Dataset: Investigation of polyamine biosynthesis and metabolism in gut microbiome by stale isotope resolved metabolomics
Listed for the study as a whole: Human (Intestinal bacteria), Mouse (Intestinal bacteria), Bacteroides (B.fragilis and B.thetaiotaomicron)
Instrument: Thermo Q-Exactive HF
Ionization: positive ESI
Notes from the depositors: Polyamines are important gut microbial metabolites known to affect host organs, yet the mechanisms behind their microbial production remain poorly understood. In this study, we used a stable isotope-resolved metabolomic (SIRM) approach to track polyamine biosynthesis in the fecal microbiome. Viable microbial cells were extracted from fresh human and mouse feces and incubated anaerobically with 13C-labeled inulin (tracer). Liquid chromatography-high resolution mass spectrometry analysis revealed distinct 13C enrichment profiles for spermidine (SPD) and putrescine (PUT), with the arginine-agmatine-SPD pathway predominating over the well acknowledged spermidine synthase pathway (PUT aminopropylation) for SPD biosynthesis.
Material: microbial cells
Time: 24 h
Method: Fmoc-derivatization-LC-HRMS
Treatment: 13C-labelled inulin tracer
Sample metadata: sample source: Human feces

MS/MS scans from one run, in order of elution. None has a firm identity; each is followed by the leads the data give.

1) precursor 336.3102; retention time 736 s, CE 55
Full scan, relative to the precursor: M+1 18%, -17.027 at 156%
53.0031 = 4
55.0550 = 14 (C4H7+)
57.0707 = 100 (C4H9+)
67.0550 = 7 (C5H7+)
69.0706 = 10 (C5H9+)
71.0862 = 52 (C5H11+)
79.0546 = 3
81.0704 = 12 (C6H9+)
85.1017 = 19 (C6H13+)
89.0601 = 71
95.0860 = 8 (C7H11+)
Likely Triethylene Glycol Monododecyl Ether, CCCCCCCCCCCCOCCOCCOCCO or a close isomer (C18H38O4, [M+NH4]+). Likely class: Organooxygen compounds. Confidence 0.75.
Candidates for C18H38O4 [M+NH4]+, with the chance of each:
Triethylene Glycol Monododecyl Ether, CCCCCCCCCCCCOCCOCCOCCO (0.75)
2-[2-[2-(10-methylundecoxy)ethoxy]ethoxy]ethanol, CC(C)CCCCCCCCCOCCOCCOCCO (0.03)
something else (0.22)

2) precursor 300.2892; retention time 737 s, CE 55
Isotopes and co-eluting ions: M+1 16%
55.0551 = 5 (C4H7+)
57.0707 = 36 (C4H9+)
62.0608 = 100 (C2H8NO+)
67.0550 = 7 (C5H7+)
71.0861 = 19 (C5H11+)
81.0704 = 7 (C6H9+)
85.1016 = 7 (C6H13+)
95.0860 = 9 (C7H11+)
Likely Palmitoylethanolamide, CCCCCCCCCCCCCCCC(=O)NCCO or a close isomer (C18H37NO2, [M+H]+). Likely class: Organonitrogen compounds. Confidence 0.87.
Candidates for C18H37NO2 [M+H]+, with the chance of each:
Palmitoylethanolamide, CCCCCCCCCCCCCCCC(=O)NCCO (0.87)
something else (0.13)

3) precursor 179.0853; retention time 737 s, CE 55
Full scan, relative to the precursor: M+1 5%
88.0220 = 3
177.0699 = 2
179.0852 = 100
Composition C14H11+; not identified further.

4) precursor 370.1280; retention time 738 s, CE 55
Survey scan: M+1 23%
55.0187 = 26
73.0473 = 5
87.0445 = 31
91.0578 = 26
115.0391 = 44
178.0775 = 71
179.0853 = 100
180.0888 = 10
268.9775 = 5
Small ions: 115.0391 C5H7O3+, 87.0445 C4H7O2+. No formula scored well. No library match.

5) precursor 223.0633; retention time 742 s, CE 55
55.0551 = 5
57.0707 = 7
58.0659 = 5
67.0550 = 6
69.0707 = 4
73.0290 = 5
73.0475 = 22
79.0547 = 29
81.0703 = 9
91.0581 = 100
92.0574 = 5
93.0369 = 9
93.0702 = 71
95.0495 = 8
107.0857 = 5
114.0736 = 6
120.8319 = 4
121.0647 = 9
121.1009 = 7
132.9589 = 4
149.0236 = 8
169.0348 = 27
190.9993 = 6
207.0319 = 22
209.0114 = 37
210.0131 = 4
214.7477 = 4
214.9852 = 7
Small ions: 121.0647 C8H9O+, 107.0857 C8H11+, 95.0495 C6H7O+, 93.0702 C7H9+, 81.0703 C6H9+, 79.0547 C6H7+. No formula scored well. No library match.

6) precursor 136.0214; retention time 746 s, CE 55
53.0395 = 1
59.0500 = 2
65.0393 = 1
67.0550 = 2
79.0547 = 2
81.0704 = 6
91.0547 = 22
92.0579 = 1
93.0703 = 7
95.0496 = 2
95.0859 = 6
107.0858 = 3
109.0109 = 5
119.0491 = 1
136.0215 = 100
Tentative composition C7H6NS+.

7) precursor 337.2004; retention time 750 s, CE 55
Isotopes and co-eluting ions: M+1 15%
55.0187 = 5 (C3H3O+)
55.0551 = 11 (C4H7+)
57.0344 = 5 (C3H5O+)
57.0708 = 11 (C4H9+)
67.0550 = 27 (C5H7+)
69.0342 = 12 (C4H5O+)
69.0706 = 13 (C5H9+)
71.0498 = 9 (C4H7O+)
79.0548 = 8 (C6H7+)
81.0704 = 10 (C6H9+)
83.0497 = 4 (C5H7O+)
85.0289 = 4
85.0651 = 4
87.0447 = 6 (C4H7O2+)
91.0546 = 42 (C7H7+)
93.0703 = 5 (C7H9+)
95.0495 = 4 (C6H7O+)
95.0860 = 6 (C7H11+)
109.1015 = 6 (C8H13+)
113.0600 = 6 (C6H9O2+)
117.0704 = 6 (C9H9+)
137.0961 = 9 (C9H13O+)
147.0804 = 100 (C10H11O+ loss of C9H18O4)
148.0838 = 8
Tentative composition C19H29O5+. Confidence 0.74.

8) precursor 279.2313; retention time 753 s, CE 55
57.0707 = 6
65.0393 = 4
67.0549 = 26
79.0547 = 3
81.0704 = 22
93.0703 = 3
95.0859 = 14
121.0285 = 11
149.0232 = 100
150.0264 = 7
Composition C18H31O2+; not identified further. Some main peaks are unassigned, so the spectrum may be mixed. The spectrum may be mixed.

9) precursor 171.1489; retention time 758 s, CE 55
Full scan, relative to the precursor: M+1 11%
55.0551 = 30 (C4H7+ loss of C5H12N2O)
72.0451 = 100 (C3H6NO+ loss of C6H13N)
73.0486 = 3
83.0860 = 27 (C6H11+ loss of C3H8N2O)
89.0714 = 43 (C3H9N2O+ loss of C6H10)
171.1490 = 9 (precursor)
C9H19N2O+; most likely C9H18N2O as [M+H]+. No structure assigned. Confidence 0.89.
Candidates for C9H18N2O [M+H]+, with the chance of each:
3-Cyclohexyl-1,1-dimethylurea, CN(C)C(=O)NC1CCCCC1 (0.28)
something else (0.72)

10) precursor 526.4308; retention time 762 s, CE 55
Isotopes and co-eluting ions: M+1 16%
57.0708 = 26 (C4H9+)
71.0863 = 16 (C5H11+)
85.1016 = 5 (C6H13+)
89.0602 = 100
107.0707 = 5 (C4H11O3+)
133.0860 = 10
447.3487 = 4
[M+NH4]+ of C27H56O8; a weak lead is CCCCCCCCCCCCCOCCOCCOCCOCCOCCOCCOCCO or something close to it. Likely class: Organooxygen compounds. Confidence 0.66.
Candidates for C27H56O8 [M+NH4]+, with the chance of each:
CCCCCCCCCCCCCOCCOCCOCCOCCOCCOCCOCCO (0.66)
CC(C)CCCCCCCCCCOCCOCCOCCOCCOCCOCCOCCO (0.04)
something else (0.30)

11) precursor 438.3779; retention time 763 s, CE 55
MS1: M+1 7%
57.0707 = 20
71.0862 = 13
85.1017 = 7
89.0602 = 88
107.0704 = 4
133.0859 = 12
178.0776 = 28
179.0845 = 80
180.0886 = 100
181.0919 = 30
Composition C23H52NO6+; not identified further. This scan alone may not settle the call.

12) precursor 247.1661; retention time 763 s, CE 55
83.0609 = 7 (C4H7N2+ loss of C8H12N4)
107.0606 = 6 (C6H7N2+ loss of C6H12N4)
124.0869 = 100 (C6H10N3+ loss of C6H9N3)
125.0908 = 5
148.0867 = 7 (C8H10N3+ loss of C4H9N3)
Tentative composition C12H19N6+. Confidence 0.74.

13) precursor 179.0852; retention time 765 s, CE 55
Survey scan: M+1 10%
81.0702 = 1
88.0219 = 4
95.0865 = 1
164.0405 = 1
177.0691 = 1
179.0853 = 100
Composition C14H11+; not identified further. This scan alone may not settle the call.

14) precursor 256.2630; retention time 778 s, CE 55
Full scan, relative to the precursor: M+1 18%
53.0031 = 12
55.0551 = 17 (C4H7+)
57.0344 = 8 (C3H5O+ loss of C13H29N)
57.0707 = 100 (C4H9+ loss of C12H25NO)
58.0741 = 3
60.0817 = 3
67.0549 = 7 (C5H7+ loss of C11H27NO)
69.0706 = 15 (C5H9+ loss of C11H25NO)
71.0498 = 10 (C4H7O+ loss of C12H27N)
71.0861 = 29 (C5H11+ loss of C11H23NO)
74.0607 = 48 (C3H8NO+ loss of C13H26)
81.0704 = 4 (C6H9+ loss of C10H25NO)
83.0859 = 10 (C6H11+ loss of C10H23NO)
85.1018 = 5 (C6H13+ loss of C10H21NO)
88.0761 = 84 (C4H10NO+ loss of C12H24)
93.0703 = 3
95.0860 = 4 (C7H11+ loss of C9H23NO)
100.0759 = 4
102.0916 = 43 (C5H12NO+ loss of C11H22)
107.0860 = 3
116.1069 = 14 (C6H14NO+ loss of C10H20)
130.1223 = 4
256.2631 = 43 (precursor)
Likely Palmitamide, CCCCCCCCCCCCCCCC(N)=O or a close isomer (C16H33NO, [M+H]+). Likely class: Fatty Acyls. Confidence 0.87.
Candidates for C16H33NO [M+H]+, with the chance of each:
Palmitamide, CCCCCCCCCCCCCCCC(N)=O (0.87)
something else (0.13)

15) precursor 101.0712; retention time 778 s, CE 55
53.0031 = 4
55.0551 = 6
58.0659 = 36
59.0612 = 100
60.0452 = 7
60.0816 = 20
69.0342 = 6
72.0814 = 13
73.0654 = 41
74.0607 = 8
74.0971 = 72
Losses from the precursor: C2H2O to 59.0612, HNCO to 58.0659. No formula scored well. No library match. The spectrum may be mixed.

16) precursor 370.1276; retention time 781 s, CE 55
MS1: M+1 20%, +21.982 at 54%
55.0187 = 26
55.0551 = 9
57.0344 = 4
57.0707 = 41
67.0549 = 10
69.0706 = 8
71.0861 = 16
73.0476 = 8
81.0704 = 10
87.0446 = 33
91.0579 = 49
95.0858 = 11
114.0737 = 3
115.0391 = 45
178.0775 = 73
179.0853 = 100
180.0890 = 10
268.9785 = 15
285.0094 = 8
Small ions: 115.0391 C5H7O3+, 95.0858 C7H11+, 87.0446 C4H7O2+, 81.0704 C6H9+. No formula scored well. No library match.

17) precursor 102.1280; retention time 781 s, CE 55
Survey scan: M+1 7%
58.0659 = 10 (C3H8N+ loss of C3H8)
59.0611 = 7
60.0816 = 6 (C3H10N+ loss of C3H6)
61.0292 = 1
72.0814 = 4 (C4H10N+ loss of C2H6)
73.0653 = 3
74.0607 = 2
74.0971 = 22 (C4H12N+ loss of C2H4)
102.1280 = 100 (precursor)
[M+H]+ of C6H15N, probably Triethylamine, CCN(CC)CC. Likely class: Organonitrogen compounds. Confidence 0.80.
Candidates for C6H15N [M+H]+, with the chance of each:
Triethylamine, CCN(CC)CC (0.80)
something else (0.20)

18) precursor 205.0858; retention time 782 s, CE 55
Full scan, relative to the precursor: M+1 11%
57.0707 = 9 (C4H9+ loss of C8H4O3)
59.9909 = 3
65.0393 = 15 (C5H5+ loss of C7H8O3)
87.0446 = 5 (C4H7O2+ loss of C8H6O)
88.0220 = 9
93.0340 = 5 (C6H5O+ loss of C6H8O2)
111.0443 = 4 (C6H7O2+ loss of C6H6O)
116.0529 = 5
121.0284 = 32 (C7H5O2+ loss of C5H8O)
121.0395 = 5
149.0232 = 100 (C8H5O3+ loss of C4H8)
150.0266 = 7
Likely Monobutyl phthalate, CCCCOC(=O)c1ccccc1C(=O)O or a close isomer (C12H14O4, [M+H-H2O]+). Likely class: Benzene and substituted derivatives. Confidence 0.87.
Candidates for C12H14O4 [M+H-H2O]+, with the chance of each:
Monobutyl phthalate, CCCCOC(=O)c1ccccc1C(=O)O (0.45)
something else (0.55)

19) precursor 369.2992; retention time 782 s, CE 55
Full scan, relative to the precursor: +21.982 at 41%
53.0031 = 6 (C3HO+)
55.0187 = 18 (C3H3O+)
55.0551 = 9 (C4H7+)
57.0343 = 9 (C3H5O+)
57.0707 = 51 (C4H9+)
67.0550 = 13 (C5H7+)
71.0862 = 28 (C5H11+)
81.0704 = 12 (C6H9+)
83.0860 = 3
85.1017 = 12 (C6H13+)
87.0445 = 32 (C4H7O2+)
95.0858 = 17 (C7H11+)
109.1013 = 6 (C8H13+)
115.0391 = 45 (C5H7O3+)
178.0774 = 67
179.0852 = 100
Tentative composition C22H41O4+. Confidence 0.59.
